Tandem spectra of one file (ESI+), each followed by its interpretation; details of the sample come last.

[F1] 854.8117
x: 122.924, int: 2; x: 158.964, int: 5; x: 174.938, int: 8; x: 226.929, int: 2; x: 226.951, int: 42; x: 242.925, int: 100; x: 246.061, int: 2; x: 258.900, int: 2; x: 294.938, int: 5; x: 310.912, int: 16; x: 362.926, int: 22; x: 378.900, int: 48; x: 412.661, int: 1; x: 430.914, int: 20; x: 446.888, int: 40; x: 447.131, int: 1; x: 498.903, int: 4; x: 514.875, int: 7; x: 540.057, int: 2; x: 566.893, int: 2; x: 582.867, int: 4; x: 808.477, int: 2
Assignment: Likely salt cluster ion: C12H8O20F6Na10K+. (p = 0.86). RT 1.8 min.

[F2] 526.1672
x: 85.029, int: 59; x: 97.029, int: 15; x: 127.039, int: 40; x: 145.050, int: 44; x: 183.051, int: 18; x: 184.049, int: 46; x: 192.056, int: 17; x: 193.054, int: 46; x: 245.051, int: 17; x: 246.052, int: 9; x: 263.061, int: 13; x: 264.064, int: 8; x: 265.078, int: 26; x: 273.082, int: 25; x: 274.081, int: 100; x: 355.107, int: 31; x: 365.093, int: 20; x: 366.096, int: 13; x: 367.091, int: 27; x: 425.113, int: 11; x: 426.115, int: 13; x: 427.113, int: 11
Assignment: Low-mass fragments fit 127.039 C6H7O3+, 97.029 C5H5O2+, 85.029 C4H5O2+. RT 1.9 min.

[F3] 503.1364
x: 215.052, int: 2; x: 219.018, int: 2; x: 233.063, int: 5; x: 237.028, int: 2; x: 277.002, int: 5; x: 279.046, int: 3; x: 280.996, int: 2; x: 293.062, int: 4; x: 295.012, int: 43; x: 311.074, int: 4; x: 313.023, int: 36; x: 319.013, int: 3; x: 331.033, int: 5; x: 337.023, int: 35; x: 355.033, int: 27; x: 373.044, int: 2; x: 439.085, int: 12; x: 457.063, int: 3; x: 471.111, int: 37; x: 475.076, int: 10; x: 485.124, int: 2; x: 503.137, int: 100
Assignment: Ion formula C19H28NaO14+; adduct and structure open. Another ion of the same compound would help confirm this. RT 2.1 min.

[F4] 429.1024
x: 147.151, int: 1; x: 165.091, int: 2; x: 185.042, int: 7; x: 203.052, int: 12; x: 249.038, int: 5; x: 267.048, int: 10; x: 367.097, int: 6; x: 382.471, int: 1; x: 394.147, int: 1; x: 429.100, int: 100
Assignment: Candidate ion formulas, none certain: C23H17N4O3S+ (83% of fragment height). RT 2.3 min.

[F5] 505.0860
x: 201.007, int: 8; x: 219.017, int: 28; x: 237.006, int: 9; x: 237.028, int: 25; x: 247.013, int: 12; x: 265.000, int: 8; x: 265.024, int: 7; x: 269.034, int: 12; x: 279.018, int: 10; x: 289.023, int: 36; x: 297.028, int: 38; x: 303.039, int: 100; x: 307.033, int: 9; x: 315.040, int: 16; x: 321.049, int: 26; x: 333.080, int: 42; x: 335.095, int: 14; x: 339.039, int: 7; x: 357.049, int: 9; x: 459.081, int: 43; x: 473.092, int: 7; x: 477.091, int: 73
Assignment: Precursor loses CO to 477.091, CH2O2 to 459.081. Candidate ion formulas, none certain: C25H17N2O10+ (97% of fragment height). RT 2.4 min.

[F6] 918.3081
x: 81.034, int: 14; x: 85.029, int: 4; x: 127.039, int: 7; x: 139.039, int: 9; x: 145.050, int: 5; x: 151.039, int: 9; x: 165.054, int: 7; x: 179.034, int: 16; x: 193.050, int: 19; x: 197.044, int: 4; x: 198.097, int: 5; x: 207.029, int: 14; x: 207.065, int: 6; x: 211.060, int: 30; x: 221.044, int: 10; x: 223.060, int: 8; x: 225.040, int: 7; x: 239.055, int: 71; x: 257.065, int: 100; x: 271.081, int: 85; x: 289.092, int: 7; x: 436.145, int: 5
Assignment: Ion C36H56NO26+, likely [2M+NH4]+ of C18H26O13; structure open. Another ion of the same compound would help confirm this. (p = 0.88). RT 2.6 min.
Peak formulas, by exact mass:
81.034 C5H5O+
85.029 C4H5O2+
127.039 C6H7O3+
139.039 C7H7O3+
145.050 C6H9O4+
151.039 C8H7O3+
165.054 C9H9O3+
179.034 C9H7O4+
193.050 C10H9O4+
197.044 C9H9O5+
198.097 C6H16NO6+
207.029 C10H7O5+
207.065 C11H11O4+
211.060 C10H11O5+
221.044 C11H9O5+
223.060 C11H11O5+
225.040 C10H9O6+
239.055 C11H11O6+
257.065 C11H13O7+
271.081 C12H15O7+
289.092 C12H17O8+
436.145 C17H26NO12+

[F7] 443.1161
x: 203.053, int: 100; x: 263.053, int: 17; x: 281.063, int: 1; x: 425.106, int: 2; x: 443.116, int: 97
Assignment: Ion formula probably C17H24NaO12+. (p = 0.81). RT 2.8 min.
Peak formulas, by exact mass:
203.053 C6H12NaO6+
263.053 C11H12NaO6+
443.116 C17H24NaO12+ (precursor)

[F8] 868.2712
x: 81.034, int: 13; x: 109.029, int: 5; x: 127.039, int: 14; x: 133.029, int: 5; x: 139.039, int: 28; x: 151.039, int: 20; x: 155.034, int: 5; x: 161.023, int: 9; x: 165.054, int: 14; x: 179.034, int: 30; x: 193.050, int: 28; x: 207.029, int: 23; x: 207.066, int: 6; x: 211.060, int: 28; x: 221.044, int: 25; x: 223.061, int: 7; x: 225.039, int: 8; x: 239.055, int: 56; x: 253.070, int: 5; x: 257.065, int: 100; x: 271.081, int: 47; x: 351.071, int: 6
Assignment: Low-mass fragments fit 109.029 C6H5O2+, 81.034 C5H5O+. RT 2.9 min.

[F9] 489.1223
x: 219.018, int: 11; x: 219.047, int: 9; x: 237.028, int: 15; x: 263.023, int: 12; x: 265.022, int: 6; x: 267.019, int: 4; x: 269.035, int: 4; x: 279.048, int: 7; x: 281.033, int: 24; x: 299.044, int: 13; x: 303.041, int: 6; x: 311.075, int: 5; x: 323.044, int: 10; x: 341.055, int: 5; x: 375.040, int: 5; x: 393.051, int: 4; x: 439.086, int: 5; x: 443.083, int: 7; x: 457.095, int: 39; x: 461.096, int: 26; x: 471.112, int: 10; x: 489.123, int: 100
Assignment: Ion formula C18H26NaO14+; adduct and structure open. This scan alone may not settle the call. RT 3.1 min.

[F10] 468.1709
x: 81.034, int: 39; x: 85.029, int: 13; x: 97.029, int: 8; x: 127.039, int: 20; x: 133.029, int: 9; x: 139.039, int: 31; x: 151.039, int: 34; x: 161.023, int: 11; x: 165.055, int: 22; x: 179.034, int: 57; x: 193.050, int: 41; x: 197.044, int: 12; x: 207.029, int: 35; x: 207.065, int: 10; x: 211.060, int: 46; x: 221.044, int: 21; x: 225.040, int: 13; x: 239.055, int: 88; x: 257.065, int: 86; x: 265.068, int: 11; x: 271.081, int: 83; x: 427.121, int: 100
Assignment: Ion C18H30NO13+, likely [M+NH4]+ of C18H26O13; structure open. (p = 0.98). RT 3.1 min.
Possible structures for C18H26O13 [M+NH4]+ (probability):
COC(=O)C1=COC(OC2OC(CO)C(O)C(O)C2O)C2C1C1OC1C2(O)C(O)OC (20%)
other (80%)
Peak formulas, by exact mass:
81.034 C5H5O+
85.029 C4H5O2+
97.029 C5H5O2+
127.039 C6H7O3+
133.029 C8H5O2+
139.039 C7H7O3+
151.039 C8H7O3+
161.023 C9H5O3+
165.055 C9H9O3+
179.034 C9H7O4+
193.050 C10H9O4+
197.044 C9H9O5+
207.029 C10H7O5+
207.065 C11H11O4+
211.060 C10H11O5+
221.044 C11H9O5+
225.040 C10H9O6+
239.055 C11H11O6+
257.065 C11H13O7+
271.081 C12H15O7+

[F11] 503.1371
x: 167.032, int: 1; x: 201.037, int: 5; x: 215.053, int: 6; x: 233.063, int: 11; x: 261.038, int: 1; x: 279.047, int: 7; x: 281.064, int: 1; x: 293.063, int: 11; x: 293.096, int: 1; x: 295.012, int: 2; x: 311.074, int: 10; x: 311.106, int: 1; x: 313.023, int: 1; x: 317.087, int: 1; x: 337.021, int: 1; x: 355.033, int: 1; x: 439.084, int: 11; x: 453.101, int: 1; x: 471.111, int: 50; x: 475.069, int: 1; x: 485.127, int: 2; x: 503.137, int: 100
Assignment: Ion C19H28NaO14+, likely [M+Na]+ of C19H28O14; structure open. Another ion of the same compound would help confirm this. (p = 0.90). RT 3.2 min.
Peak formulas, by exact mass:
201.037 C6H10NaO6+
215.053 C7H12NaO6+
233.063 C7H14NaO7+
279.047 C11H12NaO7+
293.063 C12H14NaO7+
311.074 C12H16NaO8+
471.111 C18H24NaO13+ (CH4O lost)
503.137 C19H28NaO14+ (precursor)

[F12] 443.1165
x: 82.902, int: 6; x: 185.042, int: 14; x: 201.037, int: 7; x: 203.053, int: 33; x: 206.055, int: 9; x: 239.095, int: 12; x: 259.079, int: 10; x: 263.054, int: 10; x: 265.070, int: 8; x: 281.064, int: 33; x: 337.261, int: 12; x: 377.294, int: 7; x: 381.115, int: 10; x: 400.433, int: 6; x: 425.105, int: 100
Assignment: Precursor loses C6H10O5 to 281.064. Candidate ion formulas, none certain: C17H24NaO12+ (75% of fragment height); C23H23O7S+ (76% of fragment height). The first would be C17H24O12 as [M+Na]+. Assuming C17H24NaO12+: main product ions: 425.105 C17H22NaO11+, 381.115 C16H22NaO9+, 281.064 C11H14NaO7+, 263.054 C11H12NaO6+, 259.079 C9H16NaO7+, 203.053 C6H12NaO6+, 201.037 C6H10NaO6+, 185.042 C6H10NaO5+. RT 3.3 min.

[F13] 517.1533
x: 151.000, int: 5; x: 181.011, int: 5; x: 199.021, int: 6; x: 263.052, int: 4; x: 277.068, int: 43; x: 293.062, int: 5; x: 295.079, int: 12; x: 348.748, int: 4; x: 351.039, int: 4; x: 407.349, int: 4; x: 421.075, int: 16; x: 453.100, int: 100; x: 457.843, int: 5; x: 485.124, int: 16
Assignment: Ion C20H30NaO14+, likely [M+Na]+ of C20H30O14; structure open. This scan alone may not settle the call. (p = 0.84). RT 3.7 min.
Peak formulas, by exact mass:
151.000 C5H4NaO4+
181.011 C6H6NaO5+
199.021 C6H8NaO6+
263.052 C11H12NaO6+
277.068 C12H14NaO6+
295.079 C12H16NaO7+

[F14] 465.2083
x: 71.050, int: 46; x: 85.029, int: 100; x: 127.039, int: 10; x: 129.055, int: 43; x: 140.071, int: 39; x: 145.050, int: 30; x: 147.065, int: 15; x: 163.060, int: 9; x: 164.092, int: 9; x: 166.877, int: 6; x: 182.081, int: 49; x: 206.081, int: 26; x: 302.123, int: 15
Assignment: Ion formula probably C19H33N2O11+. (p = 0.64). RT 3.7 min.
Peak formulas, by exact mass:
71.050 C4H7O+
85.029 C4H5O2+
127.039 C6H7O3+
129.055 C6H9O3+
140.071 C7H10NO2+
145.050 C6H9O4+
147.065 C6H11O4+
163.060 C6H11O5+
164.092 C6H14NO4+
182.081 C9H12NO3+
206.081 C11H12NO3+
302.123 C13H20NO7+

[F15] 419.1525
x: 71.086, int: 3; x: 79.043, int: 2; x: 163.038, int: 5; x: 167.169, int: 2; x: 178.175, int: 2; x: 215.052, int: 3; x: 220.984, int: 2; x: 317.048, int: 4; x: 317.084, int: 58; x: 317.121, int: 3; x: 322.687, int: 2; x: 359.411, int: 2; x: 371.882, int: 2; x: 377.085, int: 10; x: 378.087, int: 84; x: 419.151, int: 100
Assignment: Ion formula C16H28NaO11+; adduct and structure open. Another ion of the same compound would help confirm this. RT 3.7 min.

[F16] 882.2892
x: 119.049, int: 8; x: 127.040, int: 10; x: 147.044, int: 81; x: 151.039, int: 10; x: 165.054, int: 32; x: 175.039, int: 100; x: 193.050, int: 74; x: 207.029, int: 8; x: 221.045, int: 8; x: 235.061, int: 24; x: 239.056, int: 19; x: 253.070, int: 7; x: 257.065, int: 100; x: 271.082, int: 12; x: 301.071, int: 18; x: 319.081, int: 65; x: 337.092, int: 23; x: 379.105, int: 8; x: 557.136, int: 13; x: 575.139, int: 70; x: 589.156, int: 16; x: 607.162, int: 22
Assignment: [2M+NH4]+ of C18H24O12; a weak lead is Licoagroside B, Cc1occc(=O)c1OC1OC(COC(=O)CC(C)(O)CC(=O)O)C(O)C(O)C1O or something close to it. Another ion of the same compound would help confirm this. (p = 0.54). RT 3.8 min.
Peak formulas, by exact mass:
119.049 C8H7O+
127.040 C6H7O3+
147.044 C9H7O2+
151.039 C8H7O3+
165.054 C9H9O3+
175.039 C10H7O3+
193.050 C10H9O4+
207.029 C10H7O5+
221.045 C11H9O5+
235.061 C12H11O5+
239.056 C11H11O6+
253.070 C12H13O6+
257.065 C11H13O7+
271.082 C12H15O7+
301.071 C16H13O6+
319.081 C16H15O7+
337.092 C16H17O8+
557.136 C20H29O18+
607.162 C20H33NO20+•

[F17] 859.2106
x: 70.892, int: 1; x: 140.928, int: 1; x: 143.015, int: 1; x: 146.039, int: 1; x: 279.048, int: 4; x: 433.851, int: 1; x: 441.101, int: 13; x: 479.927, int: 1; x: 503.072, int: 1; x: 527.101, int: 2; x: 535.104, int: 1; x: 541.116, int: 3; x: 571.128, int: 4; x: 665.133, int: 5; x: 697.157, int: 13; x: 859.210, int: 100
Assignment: Ion formula probably C34H44NaO24+. (p = 0.73). RT 3.8 min.
Peak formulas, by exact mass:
279.048 C11H12NaO7+
503.072 C12H23O21+
527.101 C20H24NaO15+
541.116 C21H26NaO15+
665.133 C27H30NaO18+
697.157 C28H34NaO19+
859.210 C34H44NaO24+ (precursor)

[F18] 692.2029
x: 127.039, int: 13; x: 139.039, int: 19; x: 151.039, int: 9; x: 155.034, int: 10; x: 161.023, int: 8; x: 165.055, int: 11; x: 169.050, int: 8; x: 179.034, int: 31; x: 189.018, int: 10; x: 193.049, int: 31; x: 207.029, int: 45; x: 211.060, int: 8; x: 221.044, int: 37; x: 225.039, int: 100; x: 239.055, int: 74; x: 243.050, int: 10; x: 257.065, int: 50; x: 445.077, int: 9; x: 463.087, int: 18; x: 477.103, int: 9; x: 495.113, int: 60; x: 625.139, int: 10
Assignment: Low-mass fragments fit 127.039 C6H7O3+. RT 3.9 min.

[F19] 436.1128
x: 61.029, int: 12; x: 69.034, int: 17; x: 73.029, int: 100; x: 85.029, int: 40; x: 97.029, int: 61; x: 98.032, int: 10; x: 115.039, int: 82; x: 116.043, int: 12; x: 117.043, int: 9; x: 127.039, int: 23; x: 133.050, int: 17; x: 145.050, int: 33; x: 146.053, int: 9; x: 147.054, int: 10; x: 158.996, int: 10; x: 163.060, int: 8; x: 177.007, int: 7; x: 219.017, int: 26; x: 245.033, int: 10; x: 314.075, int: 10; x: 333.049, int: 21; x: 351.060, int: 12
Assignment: Ion formula probably C13H26NO13S+. (p = 0.58). RT 3.9 min.
Possible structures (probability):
COC1OC2COC(C1O)C2OC1OC(CO)C(OS(=O)(=O)O)C(O)C1O as [M+NH4]+ (38%)
NS(=O)(=O)OCC1OC(OCC2C(CO)OC(O)C(O)C2O)C(O)C(O)C1O as [M+H]+ (3%)
other (59%)
Peak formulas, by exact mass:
61.029 C2H5O2+
69.034 C4H5O+
73.029 C3H5O2+
85.029 C4H5O2+
97.029 C5H5O2+
115.039 C5H7O3+
127.039 C6H7O3+
133.050 C5H9O4+
145.050 C6H9O4+
158.996 C2H7O6S+
163.060 C6H11O5+
219.017 C4H11O8S+
245.033 C6H13O8S+
333.049 C9H17O11S+
351.060 C9H19O12S+ (C4H7NO lost)

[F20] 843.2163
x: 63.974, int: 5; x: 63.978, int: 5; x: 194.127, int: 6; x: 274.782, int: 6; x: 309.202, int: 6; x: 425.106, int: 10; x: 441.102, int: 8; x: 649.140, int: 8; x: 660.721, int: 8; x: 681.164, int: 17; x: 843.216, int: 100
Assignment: Ion formula probably C34H44NaO23+. (p = 0.74). RT 3.9 min.
Peak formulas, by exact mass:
649.140 C27H30NaO17+
681.164 C28H34NaO18+
843.216 C34H44NaO23+ (precursor)

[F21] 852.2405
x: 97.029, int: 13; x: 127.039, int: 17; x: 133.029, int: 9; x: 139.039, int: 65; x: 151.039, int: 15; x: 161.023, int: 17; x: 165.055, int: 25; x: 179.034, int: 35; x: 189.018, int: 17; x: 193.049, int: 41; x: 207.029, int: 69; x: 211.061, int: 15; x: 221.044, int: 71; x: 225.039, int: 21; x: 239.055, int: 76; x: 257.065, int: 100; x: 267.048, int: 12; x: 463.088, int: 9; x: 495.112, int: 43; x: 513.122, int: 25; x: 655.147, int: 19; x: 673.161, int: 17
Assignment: Low-mass fragments fit 97.029 C5H5O2+. RT 3.9 min.

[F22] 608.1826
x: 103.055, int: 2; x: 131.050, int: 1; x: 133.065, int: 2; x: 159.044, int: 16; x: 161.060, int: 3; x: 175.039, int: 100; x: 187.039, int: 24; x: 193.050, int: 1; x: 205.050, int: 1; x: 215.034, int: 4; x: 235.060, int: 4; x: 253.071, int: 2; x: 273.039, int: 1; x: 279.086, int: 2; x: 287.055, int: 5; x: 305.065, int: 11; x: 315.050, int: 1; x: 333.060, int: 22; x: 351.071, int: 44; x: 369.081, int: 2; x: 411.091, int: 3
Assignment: Candidate ion formulas, none certain: C24H34NO17+ (100% of fragment height). Assuming C24H34NO17+: fragments: 351.071 C16H15O9+, 333.060 C16H13O8+, 305.065 C15H13O7+, 287.055 C15H11O6+, 235.060 C12H11O5+, 215.034 C12H7O4+, 187.039 C11H7O3+, 175.039 C10H7O3+, 159.044 C10H7O2+. RT 4.0 min.

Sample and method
Species: Pentas
Acquired on: Orbitrap Fusion
Setting: botanical garden, adult live plants
Material: leaf
Dataset: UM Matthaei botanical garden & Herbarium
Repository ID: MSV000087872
